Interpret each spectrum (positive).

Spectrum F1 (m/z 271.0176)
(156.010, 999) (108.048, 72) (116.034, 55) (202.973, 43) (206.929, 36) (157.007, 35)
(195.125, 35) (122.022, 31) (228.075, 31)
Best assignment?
Small ions: 116.034 C4H6NO3+. Tentative formulas, best first: C10H11N2O3S2+ 0.08. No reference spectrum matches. Elutes at 2.5 min.

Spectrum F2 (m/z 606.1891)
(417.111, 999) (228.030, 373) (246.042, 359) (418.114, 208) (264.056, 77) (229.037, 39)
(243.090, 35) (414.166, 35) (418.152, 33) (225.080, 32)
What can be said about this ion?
Tentative formulas, best first: C20H37N3O16P+ 0.09. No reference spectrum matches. Elutes at 3.1 min.

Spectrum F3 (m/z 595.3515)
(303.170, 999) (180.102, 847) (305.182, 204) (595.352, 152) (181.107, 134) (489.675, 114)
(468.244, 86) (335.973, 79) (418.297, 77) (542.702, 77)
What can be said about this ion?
Tentative composition C33H47N4O6+. This scan alone may not settle the call. Elutes at 3.8 min.
Peak formulas, by exact mass: m/z 595.352 C33H47N4O6+ (precursor) | m/z 468.244 C26H34N3O5+ loss of C7H13NO | m/z 180.102 C10H14NO2+

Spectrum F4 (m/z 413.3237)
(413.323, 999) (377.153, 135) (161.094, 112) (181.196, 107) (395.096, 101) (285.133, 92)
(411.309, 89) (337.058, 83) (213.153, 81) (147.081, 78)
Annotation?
Tentative composition C22H46NaO5+. Another ion of the same compound would help confirm this. Elutes at 5.3 min.

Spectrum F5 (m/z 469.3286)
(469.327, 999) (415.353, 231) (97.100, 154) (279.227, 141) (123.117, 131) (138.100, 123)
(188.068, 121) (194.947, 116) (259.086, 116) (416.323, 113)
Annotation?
Tentative composition C28H46NaO4+. Another ion of the same compound would help confirm this. Elutes at 5.3 min.

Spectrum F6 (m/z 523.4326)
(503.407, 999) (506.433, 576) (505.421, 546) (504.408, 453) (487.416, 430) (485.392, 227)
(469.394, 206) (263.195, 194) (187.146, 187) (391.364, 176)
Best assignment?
Tentative composition C32H59O5+. This scan alone may not settle the call. Elutes at 5.6 min.

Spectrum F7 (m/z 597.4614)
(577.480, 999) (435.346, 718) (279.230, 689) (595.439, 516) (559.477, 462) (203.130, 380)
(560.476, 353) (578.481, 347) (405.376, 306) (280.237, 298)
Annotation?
Tentative composition C31H65O10+. The call may need more than this one scan. Some main peaks are unassigned, so the spectrum may be mixed. Elutes at 5.8 min.

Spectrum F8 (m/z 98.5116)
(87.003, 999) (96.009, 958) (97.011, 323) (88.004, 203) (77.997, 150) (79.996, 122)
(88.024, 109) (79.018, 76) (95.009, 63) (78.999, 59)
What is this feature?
Formula: undetermined. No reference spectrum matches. Elutes at 7.6 min.

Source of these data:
Source: Homo sapiens
MS platform: maXis
Study: DrugMetabolism
MassIVE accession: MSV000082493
